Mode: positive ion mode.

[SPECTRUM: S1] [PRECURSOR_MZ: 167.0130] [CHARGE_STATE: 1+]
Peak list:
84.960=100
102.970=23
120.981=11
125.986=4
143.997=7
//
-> Reads as inorganic or metal-containing ion. Retention time: 8.9 min.

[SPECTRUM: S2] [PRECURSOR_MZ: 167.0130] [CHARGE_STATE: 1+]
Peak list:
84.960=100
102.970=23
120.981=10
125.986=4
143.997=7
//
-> Reads as inorganic or metal-containing ion. Retention time: 8.4 min.

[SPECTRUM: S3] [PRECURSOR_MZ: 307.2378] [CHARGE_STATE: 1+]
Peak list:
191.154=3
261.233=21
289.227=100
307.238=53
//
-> Fragment formulas: 289.227 C18H29N2O+, 261.233 C17H29N2+. Ion C18H31N2O2+, likely [M+H]+ of C18H30N2O2; structure open. Retention time: 8.8 min.

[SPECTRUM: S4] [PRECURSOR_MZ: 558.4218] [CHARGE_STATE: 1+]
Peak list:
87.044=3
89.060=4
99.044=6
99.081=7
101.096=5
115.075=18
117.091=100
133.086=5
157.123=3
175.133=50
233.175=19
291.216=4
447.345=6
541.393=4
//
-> Tentatively PPG (9), CC(O)COC(C)COC(C)COC(C)COC(C)COC(C)COC(C)COC(C)COC(C)CO (C27H56O10, [M+NH4]+). Class: Organooxygen compounds. Retention time: 8.5 min.
Structure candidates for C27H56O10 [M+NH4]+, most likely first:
PPG (9), CC(O)COC(C)COC(C)COC(C)COC(C)COC(C)COC(C)COC(C)COC(C)CO: 67%
none of these: 33%

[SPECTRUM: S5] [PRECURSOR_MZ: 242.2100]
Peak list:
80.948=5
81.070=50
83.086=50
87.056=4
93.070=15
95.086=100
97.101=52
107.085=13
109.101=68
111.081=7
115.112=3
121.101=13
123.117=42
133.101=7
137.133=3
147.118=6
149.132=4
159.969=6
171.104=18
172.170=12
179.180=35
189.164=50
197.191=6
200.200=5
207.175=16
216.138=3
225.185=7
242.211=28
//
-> Low-mass fragments fit 172.170 C10H22NO+, 123.117 C9H15+, 111.081 C7H11O+, 109.101 C8H13+, 97.101 C7H13+, 95.086 C7H11+, 83.086 C6H11+, 81.070 C6H9+. Retention time: 8.5 min.

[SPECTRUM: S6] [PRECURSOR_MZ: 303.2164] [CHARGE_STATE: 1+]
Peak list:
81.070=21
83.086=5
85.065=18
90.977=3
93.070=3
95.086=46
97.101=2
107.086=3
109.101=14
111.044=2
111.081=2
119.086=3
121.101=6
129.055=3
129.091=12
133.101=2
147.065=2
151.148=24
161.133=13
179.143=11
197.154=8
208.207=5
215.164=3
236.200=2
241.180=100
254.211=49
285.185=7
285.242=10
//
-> Ion C16H31O5+, likely [M+H]+ of C16H30O5; structure open. Retention time: 8.8 min.

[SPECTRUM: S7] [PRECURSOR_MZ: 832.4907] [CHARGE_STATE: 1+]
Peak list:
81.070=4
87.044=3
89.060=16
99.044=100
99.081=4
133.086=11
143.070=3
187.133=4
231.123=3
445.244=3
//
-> Ion C38H74NO18+, likely [M+NH4]+ of C38H70O18; structure open. Retention time: 8.5 min.

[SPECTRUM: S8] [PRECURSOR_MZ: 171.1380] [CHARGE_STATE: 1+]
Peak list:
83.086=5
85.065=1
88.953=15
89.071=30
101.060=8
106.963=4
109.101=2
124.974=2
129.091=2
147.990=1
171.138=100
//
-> Peaks explained: 101.060 C5H9O2+, 83.086 C6H11+. Ion C10H19O2+, likely [M+H]+ of C10H18O2; structure open. Retention time: 8.8 min.

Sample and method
Source given for the study: environmental samples
Instrument: Q Exactive
Extract: solid-phase extraction (PPL)
Material: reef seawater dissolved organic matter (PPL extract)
Setting: coral reef, Moorea
Dataset: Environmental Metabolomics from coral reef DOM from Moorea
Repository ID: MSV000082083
